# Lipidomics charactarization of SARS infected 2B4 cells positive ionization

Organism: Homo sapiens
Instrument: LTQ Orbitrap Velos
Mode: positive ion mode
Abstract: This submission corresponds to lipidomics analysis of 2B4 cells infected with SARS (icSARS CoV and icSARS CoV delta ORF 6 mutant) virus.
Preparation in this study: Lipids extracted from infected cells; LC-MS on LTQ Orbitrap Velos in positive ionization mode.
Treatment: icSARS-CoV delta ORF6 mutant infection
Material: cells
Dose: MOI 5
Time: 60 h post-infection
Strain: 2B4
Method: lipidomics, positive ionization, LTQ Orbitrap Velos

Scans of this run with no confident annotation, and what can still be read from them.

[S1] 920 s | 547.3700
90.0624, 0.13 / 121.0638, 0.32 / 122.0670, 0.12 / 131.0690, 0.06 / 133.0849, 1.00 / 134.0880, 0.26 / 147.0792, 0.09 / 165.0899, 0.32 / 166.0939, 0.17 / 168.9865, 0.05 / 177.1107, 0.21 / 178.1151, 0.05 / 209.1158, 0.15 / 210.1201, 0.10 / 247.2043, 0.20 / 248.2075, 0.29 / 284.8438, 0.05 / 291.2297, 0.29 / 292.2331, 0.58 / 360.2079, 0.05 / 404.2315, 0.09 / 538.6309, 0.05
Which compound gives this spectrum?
Formula candidates: C31H51N2O6+ (79% of fragment height). Assuming C31H51N2O6+: assigned ions: 291.2297 C19H31O2+, 247.2043 C17H27O+, 209.1158 C12H17O3+, 165.0899 C10H13O2+, 147.0792 C10H11O+, 131.0690 C6H11O3+, 121.0638 C8H9O+.

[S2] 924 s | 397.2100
119.0847, 0.20 [C9H11+] / 133.0638, 0.11 [C9H9O+] / 135.0794, 0.02 / 297.1202, 0.73 [C17H17N2O3+ loss of C6H12O] / 343.2216, 0.02 / 361.2324, 0.04 / 367.1976, 0.03 [C22H27N2O3+ loss of CH2O] / 379.1976, 0.07 [C23H27N2O3+ loss of H2O] / 397.2080, 1.00 [C23H29N2O4+ (precursor)]
Identity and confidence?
Best ion formula, uncertain: C23H29N2O4+. Confidence 0.68.

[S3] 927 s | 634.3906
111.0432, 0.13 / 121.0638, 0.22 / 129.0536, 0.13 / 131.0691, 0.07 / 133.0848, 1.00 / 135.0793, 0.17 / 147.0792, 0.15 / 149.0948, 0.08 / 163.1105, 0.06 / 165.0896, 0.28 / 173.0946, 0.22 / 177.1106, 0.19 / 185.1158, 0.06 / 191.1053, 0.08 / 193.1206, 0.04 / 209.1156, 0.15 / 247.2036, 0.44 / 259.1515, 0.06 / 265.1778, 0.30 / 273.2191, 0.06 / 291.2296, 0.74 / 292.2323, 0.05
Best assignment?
Formula candidates: C35H56NO9+ (100% of fragment height). If right, neutral C35H52O9, [M+NH4]+. Assuming C35H56NO9+: assigned ions: 291.2296 C19H31O2+, 273.2191 C19H29O+, 265.1778 C16H25O3+, 259.1515 C13H23O5+, 247.2036 C17H27O+, 209.1156 C12H17O3+, 193.1206 C12H17O2+, 191.1053 C12H15O2+, 185.1158 C10H17O3+, 173.0946 C12H13O+, 165.0896 C10H13O2+, 163.1105 C11H15O+, 149.0948 C10H13O+, 147.0792 C10H11O+, 135.0793 C9H11O+, 131.0691 C6H11O3+, 129.0536 C6H9O3+, 121.0638 C8H9O+, 111.0432 C6H7O2+.

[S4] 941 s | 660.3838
135.0108, 0.05 / 158.0170, 0.04 / 419.2112, 0.10 / 549.3392, 1.00 [C34H47NO5+•] / 617.3842, 0.05 / 642.4681, 0.09 / 643.4169, 0.15
What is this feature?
Ion formula C40H54NO7+; adduct and structure open. Class: Benzene and substituted derivatives. This scan alone may not settle the call. Confidence 0.97.

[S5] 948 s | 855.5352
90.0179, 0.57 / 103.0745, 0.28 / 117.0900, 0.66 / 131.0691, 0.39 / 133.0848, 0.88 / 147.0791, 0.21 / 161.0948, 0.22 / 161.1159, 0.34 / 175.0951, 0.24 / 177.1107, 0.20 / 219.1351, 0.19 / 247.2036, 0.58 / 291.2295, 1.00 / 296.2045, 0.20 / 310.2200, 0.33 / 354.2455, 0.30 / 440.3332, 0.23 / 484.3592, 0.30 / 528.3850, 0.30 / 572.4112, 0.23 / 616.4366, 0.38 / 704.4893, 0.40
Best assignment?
Fragments with one fitting formula: 161.1159 C8H17O3+, 133.0848 C6H13O3+, 117.0900 C6H13O2+, 103.0745 C5H11O2+.

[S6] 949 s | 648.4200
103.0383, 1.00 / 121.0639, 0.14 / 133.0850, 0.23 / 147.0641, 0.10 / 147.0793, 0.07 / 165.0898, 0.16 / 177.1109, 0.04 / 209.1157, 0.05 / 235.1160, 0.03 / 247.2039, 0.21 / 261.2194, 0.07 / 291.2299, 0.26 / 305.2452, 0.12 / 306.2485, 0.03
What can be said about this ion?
Formula candidates: C40H58NO6+ (95% of fragment height); C32H62N3O8S+ (100% of fragment height). Assuming C40H58NO6+: fragment formulas: 305.2452 C20H33O2+, 291.2299 C19H31O2+, 261.2194 C18H29O+, 247.2039 C17H27O+, 209.1157 C12H17O3+, 165.0898 C10H13O2+, 147.0793 C10H11O+, 147.0641 C6H11O4+, 121.0639 C8H9O+, 103.0383 C4H7O3+.

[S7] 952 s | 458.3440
93.0695, 0.03 / 103.0380, 0.04 [C4H7O3+] / 121.0637, 0.75 [C8H9O+] / 133.0847, 1.00 / 147.0790, 0.11 [C10H11O+] / 165.0894, 0.97 [C10H13O2+] / 177.1105, 0.16 / 209.1153, 0.42 [C12H17O3+] / 227.1260, 0.10 [C12H19O4+] / 247.2032, 0.29 [C17H27O+] / 271.1513, 0.10 [C14H23O5+ loss of C11H25NO] / 291.2292, 0.52 / 315.1771, 0.99 [C16H27O6+ loss of C9H21N] / 441.3156, 0.05
Annotation?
Tentatively CCCCCCC(C)(C)c1ccc(OCCOCCOCCOCCOCCO)cc1 or a related isomer (C25H44O6, [M+NH4]+). Class: Benzene and substituted derivatives. Confidence 0.52.
Ranked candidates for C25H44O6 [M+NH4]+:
CCCCCCC(C)(C)c1ccc(OCCOCCOCCOCCOCCO)cc1, p=0.26
CCCCCCCCCc1ccc(OCCOCCOCCOCCOCCO)cc1, p=0.11
CCCCCC(C)(CC)c1ccc(OCCOCCOCCOCCOCCO)cc1, p=0.04
CCC(C)CCC(CC)c1ccc(OCCOCCOCCOCCOCCO)cc1, p=0.04
none of these, p=0.55

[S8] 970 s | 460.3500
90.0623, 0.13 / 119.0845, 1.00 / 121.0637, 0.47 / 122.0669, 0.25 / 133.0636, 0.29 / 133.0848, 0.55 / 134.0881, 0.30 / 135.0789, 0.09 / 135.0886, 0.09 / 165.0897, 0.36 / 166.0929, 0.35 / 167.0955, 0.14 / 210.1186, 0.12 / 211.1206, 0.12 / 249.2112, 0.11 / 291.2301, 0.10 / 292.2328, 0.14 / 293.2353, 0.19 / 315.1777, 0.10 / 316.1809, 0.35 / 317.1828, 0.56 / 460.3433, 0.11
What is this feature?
Formula candidates: C27H46N3O3+ (57% of fragment height). If right, neutral C27H45N3O3, [M+H]+. Assuming C27H46N3O3+: fragment formulas: 317.1828 C18H25N2O3+, 291.2301 C19H31O2+, 211.1206 C14H15N2+, 165.0897 C10H13O2+, 135.0789 C9H11O+, 133.0636 C9H9O+, 121.0637 C8H9O+, 119.0845 C9H11+.

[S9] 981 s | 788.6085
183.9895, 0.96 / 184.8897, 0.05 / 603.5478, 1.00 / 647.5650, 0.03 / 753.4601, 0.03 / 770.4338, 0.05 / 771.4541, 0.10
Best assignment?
Best ion formula, uncertain: C44H87NO8P+. This scan alone may not settle the call.

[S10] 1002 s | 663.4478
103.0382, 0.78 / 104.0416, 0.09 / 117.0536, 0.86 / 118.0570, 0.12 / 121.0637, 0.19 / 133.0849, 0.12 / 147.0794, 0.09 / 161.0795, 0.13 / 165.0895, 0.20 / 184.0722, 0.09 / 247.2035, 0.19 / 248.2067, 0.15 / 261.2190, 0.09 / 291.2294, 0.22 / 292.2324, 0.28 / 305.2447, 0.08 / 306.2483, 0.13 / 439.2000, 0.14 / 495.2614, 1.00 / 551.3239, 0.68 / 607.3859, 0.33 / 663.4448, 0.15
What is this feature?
Likely formula C42H63O4P ([M+H]+, ion C42H64O4P+).

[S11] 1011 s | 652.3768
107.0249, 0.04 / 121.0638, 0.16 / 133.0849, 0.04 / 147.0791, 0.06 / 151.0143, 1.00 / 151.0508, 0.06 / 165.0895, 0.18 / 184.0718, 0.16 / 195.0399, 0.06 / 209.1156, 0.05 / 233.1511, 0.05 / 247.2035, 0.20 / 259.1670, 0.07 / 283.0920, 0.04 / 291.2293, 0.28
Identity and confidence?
Formula candidates: C31H59NO11P+ (98% of fragment height); C36H55NNaO8+ (94% of fragment height). Assuming C31H59NO11P+: main product ions: 291.2293 C19H31O2+, 259.1670 C17H23O2+, 247.2035 C17H27O+, 233.1511 C15H21O2+, 209.1156 C12H17O3+, 195.0399 C6H12O5P+, 184.0718 C5H15NO4P+, 165.0895 C10H13O2+, 151.0508 C5H12O3P+, 151.0143 C4H8O4P+, 147.0791 C10H11O+, 133.0849 C6H13O3+, 121.0638 C8H9O+.

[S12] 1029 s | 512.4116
97.1003, 0.05 [C7H13+] / 106.0492, 0.04 / 111.1157, 0.04 / 116.0697, 0.04 / 117.0901, 0.07 [C6H13O2+] / 133.0848, 1.00 [C6H13O3+] / 138.0536, 0.04 / 177.1106, 0.24 [C8H17O4+] / 204.0847, 0.06 [C8H14NO5+] / 225.2191, 0.04 [C15H29O+] / 253.1411, 0.04 [C14H21O4+] / 257.2458, 0.04 / 301.2701, 0.03 / 327.1983, 0.06 [C14H31O8+ loss of C12H27N]
Best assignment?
Likely formula C26H54O8 ([M+NH4]+, ion C26H58NO8+). Confidence 0.74.
Ranked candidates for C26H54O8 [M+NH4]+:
Dodecylheptaglycol, CCCCCCCCCCCCOCCOCCOCCOCCOCCOCCOCCO, p=0.39
none of these, p=0.61

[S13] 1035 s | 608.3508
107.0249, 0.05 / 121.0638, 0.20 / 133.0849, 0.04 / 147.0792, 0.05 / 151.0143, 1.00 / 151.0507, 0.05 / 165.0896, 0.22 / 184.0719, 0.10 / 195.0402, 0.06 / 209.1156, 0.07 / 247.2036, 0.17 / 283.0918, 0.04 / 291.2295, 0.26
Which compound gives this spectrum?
Formula candidates: C29H55NO10P+ (100% of fragment height). If right, neutral C29H54NO10P, [M+H]+. Assuming C29H55NO10P+: fragment formulas: 291.2295 C19H31O2+, 247.2036 C17H27O+, 209.1156 C12H17O3+, 195.0402 C6H12O5P+, 184.0719 C5H15NO4P+, 165.0896 C10H13O2+, 151.0507 C5H12O3P+, 151.0143 C4H8O4P+, 147.0792 C10H11O+, 133.0849 C6H13O3+, 121.0638 C8H9O+.

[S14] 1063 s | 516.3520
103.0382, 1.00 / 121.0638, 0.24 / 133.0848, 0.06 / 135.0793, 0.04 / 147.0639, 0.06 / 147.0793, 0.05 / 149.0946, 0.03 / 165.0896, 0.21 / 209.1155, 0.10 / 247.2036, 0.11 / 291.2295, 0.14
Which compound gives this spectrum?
Formula candidates: C26H51N3O5P+ (95% of fragment height). Fragments with one fitting formula: 133.0848 C6H13O3+, 121.0638 C8H9O+, 103.0382 C4H7O3+.

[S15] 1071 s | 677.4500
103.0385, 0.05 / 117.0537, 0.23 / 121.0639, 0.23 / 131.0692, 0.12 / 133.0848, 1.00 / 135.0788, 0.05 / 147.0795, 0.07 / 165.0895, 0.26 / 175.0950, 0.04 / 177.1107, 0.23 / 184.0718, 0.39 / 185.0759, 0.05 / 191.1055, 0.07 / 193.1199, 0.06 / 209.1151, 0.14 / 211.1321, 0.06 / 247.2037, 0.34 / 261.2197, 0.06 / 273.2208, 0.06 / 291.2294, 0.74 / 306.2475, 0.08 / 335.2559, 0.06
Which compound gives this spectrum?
Formula candidates: C46H61O4+ (91% of fragment height). Fragments with one fitting formula: 133.0848 C6H13O3+, 131.0692 C6H11O3+, 121.0639 C8H9O+, 117.0537 C5H9O3+, 103.0385 C4H7O3+.

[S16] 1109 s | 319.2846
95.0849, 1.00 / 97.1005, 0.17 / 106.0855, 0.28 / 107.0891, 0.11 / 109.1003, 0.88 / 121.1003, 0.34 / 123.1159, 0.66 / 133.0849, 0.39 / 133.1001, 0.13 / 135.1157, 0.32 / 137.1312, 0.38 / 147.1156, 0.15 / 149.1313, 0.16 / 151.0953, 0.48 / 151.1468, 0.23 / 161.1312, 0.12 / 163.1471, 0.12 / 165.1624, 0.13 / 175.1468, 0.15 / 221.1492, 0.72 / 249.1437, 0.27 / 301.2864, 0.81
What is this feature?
Fragments with one fitting formula: 133.0849 C6H13O3+, 109.1003 C8H13+, 106.0855 C4H12NO2+, 97.1005 C7H13+, 95.0849 C7H11+.

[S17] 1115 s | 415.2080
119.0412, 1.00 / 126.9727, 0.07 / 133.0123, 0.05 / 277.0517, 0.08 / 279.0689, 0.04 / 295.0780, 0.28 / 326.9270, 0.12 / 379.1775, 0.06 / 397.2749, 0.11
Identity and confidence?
Best ion formula, uncertain: C24H31O6+. This scan alone may not settle the call. Much of the strong signal is not assigned to this ion.

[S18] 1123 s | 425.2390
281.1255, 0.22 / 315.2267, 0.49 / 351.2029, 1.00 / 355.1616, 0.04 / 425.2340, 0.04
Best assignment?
Formula candidates: C25H33N2O4+ (91% of fragment height); C21H39NaO5P+ (95% of fragment height).

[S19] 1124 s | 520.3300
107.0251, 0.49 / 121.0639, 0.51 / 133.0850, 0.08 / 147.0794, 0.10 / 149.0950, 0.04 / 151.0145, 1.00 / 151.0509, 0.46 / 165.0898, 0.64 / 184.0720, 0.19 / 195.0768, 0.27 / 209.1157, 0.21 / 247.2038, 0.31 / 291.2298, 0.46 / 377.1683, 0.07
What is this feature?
Fragments with one fitting formula: 133.0850 C6H13O3+, 121.0639 C8H9O+.

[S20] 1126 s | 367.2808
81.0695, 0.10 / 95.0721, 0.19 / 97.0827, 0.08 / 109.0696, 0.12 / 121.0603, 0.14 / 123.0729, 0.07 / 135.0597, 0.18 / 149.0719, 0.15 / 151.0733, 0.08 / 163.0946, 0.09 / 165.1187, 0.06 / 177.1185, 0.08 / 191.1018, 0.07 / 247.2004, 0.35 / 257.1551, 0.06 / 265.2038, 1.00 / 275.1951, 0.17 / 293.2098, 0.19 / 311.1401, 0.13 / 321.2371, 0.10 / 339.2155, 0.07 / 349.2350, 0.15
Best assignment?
Best ion formula, uncertain: C22H39O4+. This scan alone may not settle the call. Much of the strong signal is not assigned to this ion.

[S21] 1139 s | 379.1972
219.1728, 0.03 [C15H23O+ loss of C5H10ClNaO2] / 315.2271, 0.05 [C19H32NaO2+ loss of CHClO] / 323.1823, 0.02 / 343.2220, 0.24 [C20H32NaO3+ loss of HCl] / 351.2034, 0.09 [C19H33ClNaO2+ loss of CO] / 379.1982, 1.00 [C20H33ClNaO3+ (precursor)]
What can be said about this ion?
Best ion formula, uncertain: C20H33ClNaO3+. Confidence 0.57.

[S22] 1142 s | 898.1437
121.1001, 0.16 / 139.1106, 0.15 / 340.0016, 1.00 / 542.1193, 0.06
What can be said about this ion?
Fragments with one fitting formula: 139.1106 C9H15O+, 121.1001 C9H13+.
